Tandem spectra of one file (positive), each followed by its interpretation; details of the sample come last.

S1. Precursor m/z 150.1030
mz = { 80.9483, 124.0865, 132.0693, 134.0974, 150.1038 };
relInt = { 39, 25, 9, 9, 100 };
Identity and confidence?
Tentative composition C8H12N3+. tR 856 s.

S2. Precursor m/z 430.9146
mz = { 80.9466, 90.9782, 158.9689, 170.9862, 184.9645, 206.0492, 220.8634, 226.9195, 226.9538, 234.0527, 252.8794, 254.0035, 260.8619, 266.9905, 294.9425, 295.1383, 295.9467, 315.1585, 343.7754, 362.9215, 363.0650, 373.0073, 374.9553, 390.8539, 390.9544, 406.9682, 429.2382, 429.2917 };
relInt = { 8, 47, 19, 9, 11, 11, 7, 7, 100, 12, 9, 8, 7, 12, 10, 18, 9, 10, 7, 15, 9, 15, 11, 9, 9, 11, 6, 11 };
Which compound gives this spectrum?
Reads as inorganic or metal-containing ion. A better scan would help confirm this. tR 867 s.

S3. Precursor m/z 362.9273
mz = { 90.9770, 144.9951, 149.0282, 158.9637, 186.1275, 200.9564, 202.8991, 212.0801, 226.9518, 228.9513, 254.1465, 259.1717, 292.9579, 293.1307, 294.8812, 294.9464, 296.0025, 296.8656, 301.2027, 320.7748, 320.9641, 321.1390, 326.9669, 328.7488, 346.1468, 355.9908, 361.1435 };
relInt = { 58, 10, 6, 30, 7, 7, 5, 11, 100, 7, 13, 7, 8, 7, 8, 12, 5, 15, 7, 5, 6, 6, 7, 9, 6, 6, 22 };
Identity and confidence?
Reads as inorganic or metal-containing ion. A better scan would help confirm this. tR 863 s.

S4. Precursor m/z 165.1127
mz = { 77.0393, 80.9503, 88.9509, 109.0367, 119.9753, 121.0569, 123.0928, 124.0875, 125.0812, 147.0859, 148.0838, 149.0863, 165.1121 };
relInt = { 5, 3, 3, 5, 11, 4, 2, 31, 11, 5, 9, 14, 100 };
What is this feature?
Composition C8H13N4+; not identified further. A better scan would help confirm this. tR 868 s.

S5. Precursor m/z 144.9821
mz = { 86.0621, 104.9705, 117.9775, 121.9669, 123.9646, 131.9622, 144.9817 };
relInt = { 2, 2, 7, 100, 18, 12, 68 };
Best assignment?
Reads as inorganic or metal-containing ion. tR 860 s.

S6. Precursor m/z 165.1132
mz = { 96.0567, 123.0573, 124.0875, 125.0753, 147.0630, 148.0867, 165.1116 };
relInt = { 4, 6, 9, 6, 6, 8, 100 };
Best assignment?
Tentative composition C8H13N4+. tR 863 s.
Fragment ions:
  96.0567 C4H6N3+
  124.0875 C6H10N3+
  148.0867 C8H10N3+
  165.1116 precursor

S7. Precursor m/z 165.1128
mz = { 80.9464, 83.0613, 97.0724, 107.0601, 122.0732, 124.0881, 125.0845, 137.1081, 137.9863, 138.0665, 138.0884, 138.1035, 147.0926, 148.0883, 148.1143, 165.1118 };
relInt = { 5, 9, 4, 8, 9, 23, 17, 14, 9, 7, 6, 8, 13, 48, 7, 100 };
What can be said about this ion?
Composition C8H13N4+; not identified further. tR 866 s.

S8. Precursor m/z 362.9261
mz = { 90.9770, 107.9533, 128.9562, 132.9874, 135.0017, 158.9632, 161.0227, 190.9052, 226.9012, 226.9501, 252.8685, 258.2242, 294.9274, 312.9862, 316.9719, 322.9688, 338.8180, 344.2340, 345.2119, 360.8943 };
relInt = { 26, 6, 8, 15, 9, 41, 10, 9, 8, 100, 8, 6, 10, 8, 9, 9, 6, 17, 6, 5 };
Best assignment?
Reads as inorganic or metal-containing ion. A better scan would help confirm this. tR 864 s.

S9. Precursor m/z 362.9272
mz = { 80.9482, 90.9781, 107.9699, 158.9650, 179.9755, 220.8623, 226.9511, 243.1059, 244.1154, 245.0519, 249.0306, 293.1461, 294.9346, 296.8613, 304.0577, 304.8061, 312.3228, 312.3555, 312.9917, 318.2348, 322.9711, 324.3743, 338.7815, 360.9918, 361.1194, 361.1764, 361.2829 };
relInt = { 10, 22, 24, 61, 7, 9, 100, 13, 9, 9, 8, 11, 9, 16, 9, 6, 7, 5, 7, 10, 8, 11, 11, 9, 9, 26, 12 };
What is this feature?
Reads as inorganic or metal-containing ion. A better scan would help confirm this. tR 861 s.

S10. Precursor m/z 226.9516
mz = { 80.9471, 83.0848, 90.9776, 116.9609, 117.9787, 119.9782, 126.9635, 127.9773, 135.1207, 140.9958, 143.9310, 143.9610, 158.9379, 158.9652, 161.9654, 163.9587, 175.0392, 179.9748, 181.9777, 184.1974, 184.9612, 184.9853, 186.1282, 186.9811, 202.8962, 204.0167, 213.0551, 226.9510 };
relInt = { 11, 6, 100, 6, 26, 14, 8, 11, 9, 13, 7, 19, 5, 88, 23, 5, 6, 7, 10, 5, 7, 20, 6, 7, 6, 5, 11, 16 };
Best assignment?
Reads as inorganic or metal-containing ion. A better scan would help confirm this. tR 858 s.

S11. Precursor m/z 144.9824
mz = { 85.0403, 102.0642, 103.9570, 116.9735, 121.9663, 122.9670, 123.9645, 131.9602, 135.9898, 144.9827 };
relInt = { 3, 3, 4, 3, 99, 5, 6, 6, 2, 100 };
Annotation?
Reads as inorganic or metal-containing ion. tR 861 s.

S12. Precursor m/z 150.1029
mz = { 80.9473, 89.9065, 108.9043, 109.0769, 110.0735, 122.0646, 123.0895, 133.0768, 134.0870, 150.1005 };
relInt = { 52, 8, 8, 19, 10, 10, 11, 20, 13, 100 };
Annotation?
Precursor loses NH3 to 133.0768. By mass alone: 109.0769 C6H9N2+. tR 867 s.

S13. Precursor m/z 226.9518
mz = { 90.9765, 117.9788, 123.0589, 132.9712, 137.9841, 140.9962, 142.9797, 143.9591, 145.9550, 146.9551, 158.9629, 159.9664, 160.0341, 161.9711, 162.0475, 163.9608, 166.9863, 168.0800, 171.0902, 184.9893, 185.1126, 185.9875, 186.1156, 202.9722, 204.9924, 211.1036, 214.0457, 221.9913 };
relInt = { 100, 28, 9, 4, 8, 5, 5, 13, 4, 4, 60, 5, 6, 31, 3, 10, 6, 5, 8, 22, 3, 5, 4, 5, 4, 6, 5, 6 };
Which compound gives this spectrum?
Reads as inorganic or metal-containing ion. tR 859 s.

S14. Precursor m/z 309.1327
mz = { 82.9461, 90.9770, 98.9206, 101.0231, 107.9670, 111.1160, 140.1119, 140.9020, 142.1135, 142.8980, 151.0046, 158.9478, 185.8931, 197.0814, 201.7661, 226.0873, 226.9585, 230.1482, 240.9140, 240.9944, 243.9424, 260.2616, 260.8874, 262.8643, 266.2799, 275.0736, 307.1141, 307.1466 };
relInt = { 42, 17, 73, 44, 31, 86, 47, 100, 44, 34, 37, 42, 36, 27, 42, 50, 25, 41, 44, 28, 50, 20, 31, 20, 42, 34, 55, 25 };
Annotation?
By mass alone: 111.1160 C8H15+, 101.0231 C4H5O3+. tR 865 s.

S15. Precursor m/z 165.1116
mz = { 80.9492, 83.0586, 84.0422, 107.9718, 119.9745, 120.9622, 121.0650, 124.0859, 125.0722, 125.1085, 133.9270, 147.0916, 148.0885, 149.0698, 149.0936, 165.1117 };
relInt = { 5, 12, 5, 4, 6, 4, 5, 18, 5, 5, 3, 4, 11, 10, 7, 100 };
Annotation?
The ion at 83.0586 would be the monomer if this is a proton-bound dimer. tR 856 s.

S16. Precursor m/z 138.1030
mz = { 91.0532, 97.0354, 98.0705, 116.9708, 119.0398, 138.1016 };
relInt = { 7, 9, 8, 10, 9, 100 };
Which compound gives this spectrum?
Tentative composition C7H12N3+. tR 859 s.

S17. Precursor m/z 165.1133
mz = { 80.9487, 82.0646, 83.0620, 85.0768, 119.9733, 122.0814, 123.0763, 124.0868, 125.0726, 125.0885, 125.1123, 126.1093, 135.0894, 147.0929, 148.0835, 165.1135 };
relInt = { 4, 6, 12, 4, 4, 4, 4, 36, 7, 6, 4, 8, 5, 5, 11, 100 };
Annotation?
Composition C8H13N4+; not identified further. A better scan would help confirm this. tR 869 s.

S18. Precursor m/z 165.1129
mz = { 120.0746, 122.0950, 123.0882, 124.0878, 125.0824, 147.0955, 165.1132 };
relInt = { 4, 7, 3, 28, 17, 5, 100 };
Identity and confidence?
Tentative composition C8H13N4+. tR 860 s.
Fragment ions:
  124.0878 C6H10N3+
  125.0824 C5H9N4+
  165.1132 precursor

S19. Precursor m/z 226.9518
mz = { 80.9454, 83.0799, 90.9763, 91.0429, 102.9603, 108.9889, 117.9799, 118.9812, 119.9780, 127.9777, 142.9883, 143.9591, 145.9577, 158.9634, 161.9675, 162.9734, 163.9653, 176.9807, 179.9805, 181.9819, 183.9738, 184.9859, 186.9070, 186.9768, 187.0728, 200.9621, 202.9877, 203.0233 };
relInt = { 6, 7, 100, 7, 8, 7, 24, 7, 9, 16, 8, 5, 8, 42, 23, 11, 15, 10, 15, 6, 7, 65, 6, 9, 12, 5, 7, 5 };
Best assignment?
Reads as inorganic or metal-containing ion. tR 857 s.

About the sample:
Source: Citrus sinensis
MS platform: maXis 4G
Preparation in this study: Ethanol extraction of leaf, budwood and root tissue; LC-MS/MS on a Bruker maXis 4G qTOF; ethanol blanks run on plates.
Sample: genotype: rootstock Swingle; strain: Valencia scion; disease rating: 3; material: Budwood; extract: ethanol; setting: orchard grove
Data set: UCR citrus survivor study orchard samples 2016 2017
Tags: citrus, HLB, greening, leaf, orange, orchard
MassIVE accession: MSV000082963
